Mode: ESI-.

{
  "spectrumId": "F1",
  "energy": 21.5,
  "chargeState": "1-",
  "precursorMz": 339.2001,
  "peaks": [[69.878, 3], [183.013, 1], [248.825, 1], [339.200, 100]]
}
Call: Best ion formula, uncertain: C19H31O3S-. This scan alone may not settle the call. RT = 2.8 min

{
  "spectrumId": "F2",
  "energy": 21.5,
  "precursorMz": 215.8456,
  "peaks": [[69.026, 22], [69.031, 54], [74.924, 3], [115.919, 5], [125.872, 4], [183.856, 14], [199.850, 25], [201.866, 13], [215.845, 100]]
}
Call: Likely inorganic or metal-containing ion. RT = 2.8 min

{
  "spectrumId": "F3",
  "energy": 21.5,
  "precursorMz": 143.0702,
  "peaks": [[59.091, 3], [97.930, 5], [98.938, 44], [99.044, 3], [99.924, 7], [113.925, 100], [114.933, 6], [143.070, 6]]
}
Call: Likely inorganic or metal-containing ion. The spectrum may be mixed. RT = 2.8 min

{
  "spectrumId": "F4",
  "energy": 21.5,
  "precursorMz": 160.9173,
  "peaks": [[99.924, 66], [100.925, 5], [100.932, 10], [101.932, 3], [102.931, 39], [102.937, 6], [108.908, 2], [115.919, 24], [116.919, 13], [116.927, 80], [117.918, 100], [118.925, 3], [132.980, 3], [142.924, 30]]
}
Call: Likely inorganic or metal-containing ion. The spectrum may be mixed. RT = 2.8 min

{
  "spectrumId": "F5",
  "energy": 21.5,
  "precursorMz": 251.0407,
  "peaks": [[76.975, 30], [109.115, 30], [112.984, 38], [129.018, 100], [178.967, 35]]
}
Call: Best ion formula, uncertain: C8H11O9-. This scan alone may not settle the call. RT = 2.8 min

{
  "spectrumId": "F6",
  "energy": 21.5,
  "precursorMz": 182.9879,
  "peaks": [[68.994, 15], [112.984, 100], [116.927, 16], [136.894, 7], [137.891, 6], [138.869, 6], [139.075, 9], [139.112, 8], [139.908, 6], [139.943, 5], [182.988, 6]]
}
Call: Likely inorganic or metal-containing ion. RT = 2.9 min

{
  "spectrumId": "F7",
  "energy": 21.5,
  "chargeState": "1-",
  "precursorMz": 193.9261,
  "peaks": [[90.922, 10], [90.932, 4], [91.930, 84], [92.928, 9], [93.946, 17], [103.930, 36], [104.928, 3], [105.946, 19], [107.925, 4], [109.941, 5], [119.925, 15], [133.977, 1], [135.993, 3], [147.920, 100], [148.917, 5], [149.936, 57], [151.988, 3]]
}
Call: Likely inorganic or metal-containing ion. RT = 2.9 min

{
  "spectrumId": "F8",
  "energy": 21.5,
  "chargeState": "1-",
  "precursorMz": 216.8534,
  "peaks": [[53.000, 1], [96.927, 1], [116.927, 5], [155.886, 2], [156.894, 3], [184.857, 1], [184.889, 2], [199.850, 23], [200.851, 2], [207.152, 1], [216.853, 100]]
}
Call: Likely inorganic or metal-containing ion. RT = 2.9 min

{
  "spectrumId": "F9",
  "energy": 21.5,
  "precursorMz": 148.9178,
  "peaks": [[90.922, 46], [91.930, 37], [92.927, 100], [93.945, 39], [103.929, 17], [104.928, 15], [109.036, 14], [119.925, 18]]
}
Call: Likely inorganic or metal-containing ion. RT = 2.9 min

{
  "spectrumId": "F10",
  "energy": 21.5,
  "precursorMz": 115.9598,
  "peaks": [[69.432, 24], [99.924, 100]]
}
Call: Likely inorganic or metal-containing ion. This scan alone may not settle the call. The spectrum may be mixed. RT = 2.9 min

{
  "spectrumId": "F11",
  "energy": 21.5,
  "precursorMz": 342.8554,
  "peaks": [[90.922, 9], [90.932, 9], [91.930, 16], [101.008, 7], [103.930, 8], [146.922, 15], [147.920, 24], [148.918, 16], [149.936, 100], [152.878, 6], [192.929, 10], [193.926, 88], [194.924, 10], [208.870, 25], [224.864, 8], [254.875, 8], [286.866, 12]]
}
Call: Likely inorganic or metal-containing ion. RT = 2.9 min

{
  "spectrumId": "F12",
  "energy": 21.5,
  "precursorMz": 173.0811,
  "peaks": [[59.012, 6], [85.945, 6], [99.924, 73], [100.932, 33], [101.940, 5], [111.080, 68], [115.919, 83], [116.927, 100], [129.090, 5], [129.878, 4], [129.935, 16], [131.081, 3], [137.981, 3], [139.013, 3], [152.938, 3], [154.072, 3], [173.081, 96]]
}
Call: Likely inorganic or metal-containing ion. RT = 2.9 min

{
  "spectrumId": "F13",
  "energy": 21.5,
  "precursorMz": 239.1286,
  "peaks": [[112.984, 14], [154.062, 17], [182.057, 7], [182.094, 7], [195.138, 100, "C12H19O2- (CO2 lost)"], [223.028, 17], [239.129, 41, "C13H19O4- precursor"]]
}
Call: Ion C13H19O4-, likely [M-H]- of C13H20O4; structure open. This scan alone may not settle the call. RT = 2.9 min.
Possible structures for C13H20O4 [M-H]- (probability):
- CC(C)CC(=O)C1=C(O)C(CC(C)C)OC1=O, p=0.06
- CC(C)(C)C(=O)C1(O)OC(=O)C=C1C(C)(C)C (in silico), p=0.05
- something else, p=0.89

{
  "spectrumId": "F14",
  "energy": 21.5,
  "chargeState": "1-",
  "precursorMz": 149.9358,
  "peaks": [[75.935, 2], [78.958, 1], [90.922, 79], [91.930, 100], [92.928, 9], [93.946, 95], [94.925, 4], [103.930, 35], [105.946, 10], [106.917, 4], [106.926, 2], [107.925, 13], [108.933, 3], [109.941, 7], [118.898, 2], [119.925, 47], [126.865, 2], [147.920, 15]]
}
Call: Likely inorganic or metal-containing ion. RT = 2.9 min

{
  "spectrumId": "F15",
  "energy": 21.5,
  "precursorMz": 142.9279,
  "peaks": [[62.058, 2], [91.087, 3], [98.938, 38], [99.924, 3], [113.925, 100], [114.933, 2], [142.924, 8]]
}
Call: Likely inorganic or metal-containing ion. RT = 2.9 min

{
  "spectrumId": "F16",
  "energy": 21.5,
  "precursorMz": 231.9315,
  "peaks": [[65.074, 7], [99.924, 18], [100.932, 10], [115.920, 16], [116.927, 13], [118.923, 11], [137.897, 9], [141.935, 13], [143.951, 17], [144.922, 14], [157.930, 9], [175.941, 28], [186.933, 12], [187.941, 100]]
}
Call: Likely inorganic or metal-containing ion. RT = 2.9 min

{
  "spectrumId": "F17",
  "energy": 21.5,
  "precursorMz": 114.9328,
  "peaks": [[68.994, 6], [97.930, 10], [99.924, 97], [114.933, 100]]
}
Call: Likely inorganic or metal-containing ion. This scan alone may not settle the call. RT = 3.0 min

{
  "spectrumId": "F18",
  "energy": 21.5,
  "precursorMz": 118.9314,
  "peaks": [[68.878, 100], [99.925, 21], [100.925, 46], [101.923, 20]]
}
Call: Likely inorganic or metal-containing ion. The spectrum may be mixed. RT = 3.0 min

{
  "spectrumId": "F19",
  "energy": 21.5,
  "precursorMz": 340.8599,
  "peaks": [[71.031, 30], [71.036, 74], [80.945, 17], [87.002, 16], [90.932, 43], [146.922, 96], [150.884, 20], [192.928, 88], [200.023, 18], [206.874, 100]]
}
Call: Likely inorganic or metal-containing ion. RT = 3.0 min

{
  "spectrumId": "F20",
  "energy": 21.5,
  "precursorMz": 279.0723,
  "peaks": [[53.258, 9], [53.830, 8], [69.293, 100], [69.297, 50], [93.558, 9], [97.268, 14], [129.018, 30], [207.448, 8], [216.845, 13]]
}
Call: Composition C10H15O9-; not identified further. This scan alone may not settle the call. Some main peaks are unassigned, so the spectrum may be mixed. RT = 3.0 min

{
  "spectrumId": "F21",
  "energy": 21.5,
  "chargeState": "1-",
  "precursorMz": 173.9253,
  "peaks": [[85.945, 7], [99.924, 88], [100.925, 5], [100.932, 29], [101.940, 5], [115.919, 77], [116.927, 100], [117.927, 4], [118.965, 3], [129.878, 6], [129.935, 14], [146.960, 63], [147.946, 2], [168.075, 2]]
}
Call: Likely inorganic or metal-containing ion. RT = 3.0 min

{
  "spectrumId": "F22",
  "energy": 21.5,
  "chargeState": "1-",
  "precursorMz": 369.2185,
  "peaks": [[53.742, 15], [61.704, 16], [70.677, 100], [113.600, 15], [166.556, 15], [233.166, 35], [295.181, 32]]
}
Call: Best ion formula, uncertain: C22H29N2O3-. Some main peaks are unassigned, so the spectrum may be mixed. RT = 3.0 min

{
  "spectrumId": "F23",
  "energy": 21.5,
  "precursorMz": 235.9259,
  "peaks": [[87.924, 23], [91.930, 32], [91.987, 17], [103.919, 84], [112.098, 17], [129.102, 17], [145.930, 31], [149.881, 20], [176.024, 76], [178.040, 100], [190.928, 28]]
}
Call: Likely inorganic or metal-containing ion. RT = 3.0 min

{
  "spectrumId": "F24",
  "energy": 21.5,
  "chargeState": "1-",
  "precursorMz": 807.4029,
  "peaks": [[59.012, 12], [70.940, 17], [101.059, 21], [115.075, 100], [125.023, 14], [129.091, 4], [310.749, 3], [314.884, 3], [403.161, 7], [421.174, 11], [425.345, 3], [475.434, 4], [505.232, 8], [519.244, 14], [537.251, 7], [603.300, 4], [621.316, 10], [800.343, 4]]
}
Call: Ion C38H63O18-, likely [M+HCOO]- of C37H62O16; structure open. RT = 3.0 min

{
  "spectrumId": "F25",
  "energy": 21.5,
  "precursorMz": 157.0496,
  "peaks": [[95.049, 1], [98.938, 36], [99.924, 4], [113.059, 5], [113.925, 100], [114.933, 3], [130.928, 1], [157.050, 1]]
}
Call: Likely inorganic or metal-containing ion. The spectrum may be mixed. RT = 3.0 min

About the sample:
Organism: Solanum lycopersicum
Instrument: Thermo Q Exactive Plus Orbitrap
Method: C30 reversed phase, negative mode
Strain: Moneymaker
Material: roots
Treatment: control (no waterlogging)
Extract: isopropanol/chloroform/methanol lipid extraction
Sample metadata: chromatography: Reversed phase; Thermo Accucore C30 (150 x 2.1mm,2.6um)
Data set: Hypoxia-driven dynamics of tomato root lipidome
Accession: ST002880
